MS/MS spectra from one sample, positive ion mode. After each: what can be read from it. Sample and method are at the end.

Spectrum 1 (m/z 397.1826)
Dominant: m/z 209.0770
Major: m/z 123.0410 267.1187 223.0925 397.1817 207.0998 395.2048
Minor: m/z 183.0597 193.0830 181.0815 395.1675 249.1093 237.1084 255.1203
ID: C18H30NaO8+; most likely C18H30O8 as [M+Na]+. No structure assigned. A better scan would help confirm this. RT = 13.0 min.
Peaks:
  249.1093 C12H18NaO4+ (C6H12O4 lost)
  397.1817 C18H30NaO8+ (precursor)

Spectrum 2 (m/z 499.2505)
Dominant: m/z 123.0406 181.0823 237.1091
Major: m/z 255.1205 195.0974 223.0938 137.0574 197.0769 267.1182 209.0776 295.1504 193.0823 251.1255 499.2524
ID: Best ion formula, uncertain: C23H40NaO10+. A better scan would help confirm this. RT = 13.1 min

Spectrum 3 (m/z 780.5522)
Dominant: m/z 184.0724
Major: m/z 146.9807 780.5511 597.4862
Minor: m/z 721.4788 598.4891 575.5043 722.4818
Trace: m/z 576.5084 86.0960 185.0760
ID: Best ion formula, uncertain: C42H80NNaO8P+. RT = 13.1 min.
Peaks:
  86.0960 C5H12N+
  146.9807 C2H5NaO4P+
  721.4788 C39H71NaO8P+ (C3H9N lost)
  780.5511 C42H80NNaO8P+ (precursor)

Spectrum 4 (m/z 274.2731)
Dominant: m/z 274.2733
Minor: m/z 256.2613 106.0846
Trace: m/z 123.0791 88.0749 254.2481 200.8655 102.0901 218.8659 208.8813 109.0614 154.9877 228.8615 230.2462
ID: Best ion formula, uncertain: C16H36NO2+. RT = 13.2 min

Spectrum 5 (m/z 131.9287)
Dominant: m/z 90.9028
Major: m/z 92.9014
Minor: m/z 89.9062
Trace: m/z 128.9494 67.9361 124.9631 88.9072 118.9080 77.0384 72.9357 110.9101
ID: Likely inorganic or metal-containing ion. RT = 13.2 min

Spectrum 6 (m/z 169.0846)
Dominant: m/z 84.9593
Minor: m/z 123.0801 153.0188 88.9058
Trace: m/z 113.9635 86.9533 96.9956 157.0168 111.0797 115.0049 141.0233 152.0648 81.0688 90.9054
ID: Best ion formula, uncertain: C9H13O3+. A better scan would help confirm this. Some main peaks are unassigned, so the spectrum may be mixed. RT = 13.3 min

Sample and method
Study organism: Homo sapiens
MS platform: maXis
Preparation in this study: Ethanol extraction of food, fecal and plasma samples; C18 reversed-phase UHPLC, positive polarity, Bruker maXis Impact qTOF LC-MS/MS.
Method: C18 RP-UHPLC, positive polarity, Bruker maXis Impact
Extract: ethanol
Data set: CIAO C18-LC-MS/MS Positive Polarity
Accession: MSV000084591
